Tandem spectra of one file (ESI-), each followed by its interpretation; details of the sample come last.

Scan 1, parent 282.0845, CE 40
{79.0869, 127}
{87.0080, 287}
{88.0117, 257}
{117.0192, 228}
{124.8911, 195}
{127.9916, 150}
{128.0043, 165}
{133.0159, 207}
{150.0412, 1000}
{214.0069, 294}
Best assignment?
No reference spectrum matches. No confident formula. Precursor loses C5H8O4 to 150.0412. The spectrum may be mixed. tR 2.3 min.

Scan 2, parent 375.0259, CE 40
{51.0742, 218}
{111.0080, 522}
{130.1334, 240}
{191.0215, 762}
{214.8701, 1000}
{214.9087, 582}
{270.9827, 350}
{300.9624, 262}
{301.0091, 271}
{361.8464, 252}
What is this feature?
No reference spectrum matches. No confident formula. The spectrum may be mixed. tR 2.2 min.

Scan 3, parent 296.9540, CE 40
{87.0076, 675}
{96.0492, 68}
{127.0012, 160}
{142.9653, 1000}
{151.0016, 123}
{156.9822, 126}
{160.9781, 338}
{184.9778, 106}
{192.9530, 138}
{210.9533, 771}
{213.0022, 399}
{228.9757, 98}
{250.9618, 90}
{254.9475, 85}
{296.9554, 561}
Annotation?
Likely inorganic or metal-containing ion. (p = 0.80) The spectrum may be mixed. tR 2.3 min.

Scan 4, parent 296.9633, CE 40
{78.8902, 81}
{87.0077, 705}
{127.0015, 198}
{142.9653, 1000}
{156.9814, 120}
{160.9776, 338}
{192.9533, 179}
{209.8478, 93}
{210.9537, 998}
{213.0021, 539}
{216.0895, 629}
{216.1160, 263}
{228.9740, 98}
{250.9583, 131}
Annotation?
Likely inorganic or metal-containing ion. (p = 0.80) The spectrum may be mixed. tR 2.3 min.

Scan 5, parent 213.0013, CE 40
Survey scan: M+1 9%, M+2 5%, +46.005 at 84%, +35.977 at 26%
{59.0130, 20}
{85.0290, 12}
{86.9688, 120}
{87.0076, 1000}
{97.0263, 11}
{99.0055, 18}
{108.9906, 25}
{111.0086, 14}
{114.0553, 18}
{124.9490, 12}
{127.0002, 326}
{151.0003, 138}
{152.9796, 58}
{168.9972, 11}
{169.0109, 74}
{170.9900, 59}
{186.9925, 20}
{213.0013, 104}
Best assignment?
[M+Na-2H]- of C6H8O7, probably Citric acid, O=C(O)CC(O)(CC(=O)O)C(=O)O. Likely class: Carboxylic acids and derivatives. Another ion of the same compound would help confirm this. (p = 0.84). tR 2.2 min.
Peaks: m/z 86.9688 NaO4-; m/z 87.0076 C3H3O3-; m/z 127.0002 C3H4NaO4-; m/z 151.0003 C5H4NaO4-; m/z 152.9796 C4H2NaO5-; m/z 169.0109 C5H6NaO5-; m/z 170.9900 C4H4NaO6-; m/z 213.0013 C6H6NaO7- precursor

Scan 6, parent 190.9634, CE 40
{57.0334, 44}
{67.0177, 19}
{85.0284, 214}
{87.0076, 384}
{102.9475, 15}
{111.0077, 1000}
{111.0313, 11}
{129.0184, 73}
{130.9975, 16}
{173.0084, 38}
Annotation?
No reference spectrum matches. No confident formula. The spectrum may be mixed. tR 2.3 min.

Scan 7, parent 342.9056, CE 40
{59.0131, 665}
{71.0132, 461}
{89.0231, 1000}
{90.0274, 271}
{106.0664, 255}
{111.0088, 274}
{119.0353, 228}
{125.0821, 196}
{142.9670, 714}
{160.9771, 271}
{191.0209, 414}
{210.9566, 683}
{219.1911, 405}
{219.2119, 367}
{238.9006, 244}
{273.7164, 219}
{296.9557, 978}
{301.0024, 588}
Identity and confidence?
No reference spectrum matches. No confident formula. tR 2.2 min.

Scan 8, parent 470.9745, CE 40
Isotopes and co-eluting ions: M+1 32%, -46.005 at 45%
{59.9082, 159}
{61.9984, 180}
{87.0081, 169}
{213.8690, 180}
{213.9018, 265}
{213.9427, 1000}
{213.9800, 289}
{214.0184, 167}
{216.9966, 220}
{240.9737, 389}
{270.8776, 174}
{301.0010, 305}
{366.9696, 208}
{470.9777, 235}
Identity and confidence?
Likely inorganic or metal-containing ion. (p = 0.65). tR 2.2 min.

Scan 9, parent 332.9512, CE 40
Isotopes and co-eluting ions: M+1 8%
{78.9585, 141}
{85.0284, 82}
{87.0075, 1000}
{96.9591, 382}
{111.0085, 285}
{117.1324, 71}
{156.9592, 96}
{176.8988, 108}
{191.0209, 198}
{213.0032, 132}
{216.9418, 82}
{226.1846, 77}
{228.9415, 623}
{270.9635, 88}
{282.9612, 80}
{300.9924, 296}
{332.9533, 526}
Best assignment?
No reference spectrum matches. No confident formula. tR 2.2 min.

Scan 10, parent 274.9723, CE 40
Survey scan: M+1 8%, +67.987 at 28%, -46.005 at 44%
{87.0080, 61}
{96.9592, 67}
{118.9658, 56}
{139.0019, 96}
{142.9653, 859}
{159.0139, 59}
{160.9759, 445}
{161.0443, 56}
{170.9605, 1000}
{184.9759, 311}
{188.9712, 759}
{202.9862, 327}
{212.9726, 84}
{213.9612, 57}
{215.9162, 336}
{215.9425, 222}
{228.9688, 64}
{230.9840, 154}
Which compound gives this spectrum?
Likely inorganic or metal-containing ion. (p = 0.80). tR 2.3 min.

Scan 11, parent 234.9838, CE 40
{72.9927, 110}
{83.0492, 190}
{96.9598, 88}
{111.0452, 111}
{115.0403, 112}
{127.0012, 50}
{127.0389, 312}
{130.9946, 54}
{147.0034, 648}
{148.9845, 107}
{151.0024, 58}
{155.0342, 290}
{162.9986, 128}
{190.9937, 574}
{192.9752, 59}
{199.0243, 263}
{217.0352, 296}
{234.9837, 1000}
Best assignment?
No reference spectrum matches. No confident formula. Precursor loses CO2 to 190.9937. The spectrum may be mixed. tR 2.3 min.

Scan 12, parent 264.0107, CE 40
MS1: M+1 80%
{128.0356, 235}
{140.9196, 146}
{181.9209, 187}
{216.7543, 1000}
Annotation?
Likely inorganic or metal-containing ion. (p = 0.65). tR 2.3 min.

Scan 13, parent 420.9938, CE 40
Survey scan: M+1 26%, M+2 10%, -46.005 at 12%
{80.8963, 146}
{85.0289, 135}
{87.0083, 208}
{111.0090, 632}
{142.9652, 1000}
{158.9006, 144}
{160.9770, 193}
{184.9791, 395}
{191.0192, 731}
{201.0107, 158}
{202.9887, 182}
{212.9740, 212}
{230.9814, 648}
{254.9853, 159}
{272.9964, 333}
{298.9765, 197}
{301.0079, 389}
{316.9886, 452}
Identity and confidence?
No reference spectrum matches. No confident formula. tR 2.2 min.

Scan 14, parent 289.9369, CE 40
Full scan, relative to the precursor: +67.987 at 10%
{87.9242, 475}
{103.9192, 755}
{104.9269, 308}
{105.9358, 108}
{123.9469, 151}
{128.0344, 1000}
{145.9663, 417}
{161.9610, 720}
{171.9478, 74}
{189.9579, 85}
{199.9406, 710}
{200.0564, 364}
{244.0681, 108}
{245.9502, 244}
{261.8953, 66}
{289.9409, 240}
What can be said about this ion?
Likely inorganic or metal-containing ion. (p = 0.80). tR 2.3 min.

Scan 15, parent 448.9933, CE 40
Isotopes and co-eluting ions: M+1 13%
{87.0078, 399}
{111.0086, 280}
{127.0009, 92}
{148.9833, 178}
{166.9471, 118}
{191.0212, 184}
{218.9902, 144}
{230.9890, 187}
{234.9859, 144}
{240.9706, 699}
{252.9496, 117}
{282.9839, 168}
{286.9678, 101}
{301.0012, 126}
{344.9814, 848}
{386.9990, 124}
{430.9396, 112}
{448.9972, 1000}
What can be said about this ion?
Likely inorganic or metal-containing ion. This scan alone may not settle the call. (p = 0.78). tR 2.2 min.

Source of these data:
Source: Triticum aestivum
MS platform: Thermo Q Exactive HF-X Orbitrap
Study design: Two high-quality wheat cultivars with different processing quality were compared by untargeted metabolomics of mature grains. The design compares cultivar ZM7698 with ZM22 (the control), with six replicates each, in positive and negative ionisation modes.
Strain: Zhengmai 7698
Extract: 80% methanol
Material: grain
Method: negative polarity, C18
Sample metadata: sample source: wheat grains
Data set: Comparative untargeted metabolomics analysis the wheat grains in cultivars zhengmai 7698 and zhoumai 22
